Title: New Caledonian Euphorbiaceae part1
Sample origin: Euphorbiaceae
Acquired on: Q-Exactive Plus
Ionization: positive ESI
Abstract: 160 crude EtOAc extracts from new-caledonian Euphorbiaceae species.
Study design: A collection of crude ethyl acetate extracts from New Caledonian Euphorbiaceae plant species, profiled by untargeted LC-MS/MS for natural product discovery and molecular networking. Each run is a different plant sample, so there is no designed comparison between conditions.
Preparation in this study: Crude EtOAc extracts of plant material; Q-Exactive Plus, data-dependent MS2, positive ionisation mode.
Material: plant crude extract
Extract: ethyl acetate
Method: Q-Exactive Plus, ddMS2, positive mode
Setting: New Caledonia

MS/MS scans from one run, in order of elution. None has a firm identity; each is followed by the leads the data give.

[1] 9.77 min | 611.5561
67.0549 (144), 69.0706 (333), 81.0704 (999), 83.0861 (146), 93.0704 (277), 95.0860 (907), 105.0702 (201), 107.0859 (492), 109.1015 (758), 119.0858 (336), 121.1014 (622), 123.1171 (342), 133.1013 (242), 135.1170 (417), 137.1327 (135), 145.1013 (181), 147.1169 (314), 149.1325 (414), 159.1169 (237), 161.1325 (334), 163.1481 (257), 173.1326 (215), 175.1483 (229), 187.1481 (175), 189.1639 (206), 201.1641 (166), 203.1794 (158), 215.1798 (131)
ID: By mass alone: 173.1326 C13H17+, 163.1481 C12H19+, 161.1325 C12H17+, 159.1169 C12H15+, 149.1325 C11H17+, 147.1169 C11H15+, 145.1013 C11H13+, 137.1327 C10H17+, 123.1171 C9H15+, 119.0858 C9H11+, 109.1015 C8H13+, 107.0859 C8H11+, 105.0702 C8H9+, 95.0860 C7H11+, 93.0704 C7H9+, 83.0861 C6H11+.

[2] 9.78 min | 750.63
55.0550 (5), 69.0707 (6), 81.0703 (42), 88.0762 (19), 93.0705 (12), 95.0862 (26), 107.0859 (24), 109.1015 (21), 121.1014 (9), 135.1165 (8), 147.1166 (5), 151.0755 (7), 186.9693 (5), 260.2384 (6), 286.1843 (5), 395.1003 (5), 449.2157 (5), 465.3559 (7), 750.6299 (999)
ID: By mass alone: 151.0755 C9H11O2+, 147.1166 C11H15+, 109.1015 C8H13+, 107.0859 C8H11+, 88.0762 C4H10NO+, 81.0703 C6H9+.

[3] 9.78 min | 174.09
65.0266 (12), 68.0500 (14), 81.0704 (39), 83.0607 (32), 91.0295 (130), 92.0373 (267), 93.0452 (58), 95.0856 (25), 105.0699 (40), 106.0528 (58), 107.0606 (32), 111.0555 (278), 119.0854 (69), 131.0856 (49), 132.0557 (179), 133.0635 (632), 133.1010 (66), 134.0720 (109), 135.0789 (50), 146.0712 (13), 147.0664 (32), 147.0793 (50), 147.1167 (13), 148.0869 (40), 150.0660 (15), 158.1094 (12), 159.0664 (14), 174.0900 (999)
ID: By mass alone: 132.0557 C7H6N3+, 131.0856 C10H11+, 119.0854 C9H11+, 107.0606 C6H7N2+, 105.0699 C8H9+, 81.0704 C6H9+.

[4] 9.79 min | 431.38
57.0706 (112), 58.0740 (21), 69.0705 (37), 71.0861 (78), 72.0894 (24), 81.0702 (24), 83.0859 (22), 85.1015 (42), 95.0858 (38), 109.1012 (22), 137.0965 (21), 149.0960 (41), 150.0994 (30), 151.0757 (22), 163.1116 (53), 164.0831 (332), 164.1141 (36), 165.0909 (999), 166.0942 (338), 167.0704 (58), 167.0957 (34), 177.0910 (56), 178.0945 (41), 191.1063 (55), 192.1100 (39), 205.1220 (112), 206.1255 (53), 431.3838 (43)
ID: By mass alone: 167.0704 C9H11O3+, 163.1116 C11H15O+.

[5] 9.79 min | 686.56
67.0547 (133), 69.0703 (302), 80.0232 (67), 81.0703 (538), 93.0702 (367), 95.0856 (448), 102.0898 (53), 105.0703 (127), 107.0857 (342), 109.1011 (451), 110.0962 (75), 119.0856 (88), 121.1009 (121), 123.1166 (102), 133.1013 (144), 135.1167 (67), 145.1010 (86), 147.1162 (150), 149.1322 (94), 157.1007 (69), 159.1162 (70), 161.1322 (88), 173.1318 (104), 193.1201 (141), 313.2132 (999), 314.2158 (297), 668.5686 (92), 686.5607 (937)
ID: By mass alone: 161.1322 C12H17+, 149.1322 C11H17+, 145.1010 C11H13+, 123.1166 C9H15+, 119.0856 C9H11+, 110.0962 C7H12N+, 109.1011 C8H13+, 107.0857 C8H11+, 105.0703 C8H9+, 95.0856 C7H11+, 93.0702 C7H9+, 81.0703 C6H9+, 69.0703 C5H9+, 67.0547 C5H7+.

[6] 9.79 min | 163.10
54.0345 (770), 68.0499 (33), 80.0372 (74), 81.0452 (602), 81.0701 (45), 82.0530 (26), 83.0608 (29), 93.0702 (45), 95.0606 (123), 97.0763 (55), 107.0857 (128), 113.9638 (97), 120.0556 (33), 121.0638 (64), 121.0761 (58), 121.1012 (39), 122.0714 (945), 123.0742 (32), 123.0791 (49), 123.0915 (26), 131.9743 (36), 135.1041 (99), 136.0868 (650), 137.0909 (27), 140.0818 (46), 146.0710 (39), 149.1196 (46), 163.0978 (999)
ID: By mass alone: 107.0857 C8H11+, 95.0606 C5H7N2+, 81.0452 C4H5N2+.

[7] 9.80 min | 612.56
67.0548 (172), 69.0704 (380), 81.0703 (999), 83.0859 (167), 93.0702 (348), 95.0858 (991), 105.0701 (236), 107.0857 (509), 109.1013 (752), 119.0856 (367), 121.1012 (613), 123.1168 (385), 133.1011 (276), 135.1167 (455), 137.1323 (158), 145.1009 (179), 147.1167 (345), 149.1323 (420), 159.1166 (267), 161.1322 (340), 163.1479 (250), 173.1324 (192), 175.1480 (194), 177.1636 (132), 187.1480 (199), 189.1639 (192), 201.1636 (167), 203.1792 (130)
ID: By mass alone: 173.1324 C13H17+, 163.1479 C12H19+, 161.1322 C12H17+, 159.1166 C12H15+, 149.1323 C11H17+, 147.1167 C11H15+, 145.1009 C11H13+, 137.1323 C10H17+, 123.1168 C9H15+, 119.0856 C9H11+, 109.1013 C8H13+, 107.0857 C8H11+, 105.0701 C8H9+, 95.0858 C7H11+, 93.0702 C7H9+, 83.0859 C6H11+, 81.0703 C6H9+.

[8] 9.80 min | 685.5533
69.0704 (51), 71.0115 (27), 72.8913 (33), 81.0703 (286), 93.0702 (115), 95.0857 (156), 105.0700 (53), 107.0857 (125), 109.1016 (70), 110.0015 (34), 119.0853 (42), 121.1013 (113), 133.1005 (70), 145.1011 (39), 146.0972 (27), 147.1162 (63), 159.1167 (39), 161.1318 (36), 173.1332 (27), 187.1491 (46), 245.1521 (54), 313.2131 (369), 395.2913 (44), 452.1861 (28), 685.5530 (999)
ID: By mass alone: 159.1167 C12H15+, 145.1011 C11H13+, 119.0853 C9H11+, 109.1016 C8H13+, 107.0857 C8H11+, 105.0700 C8H9+, 95.0857 C7H11+, 93.0702 C7H9+, 81.0703 C6H9+, 69.0704 C5H9+.
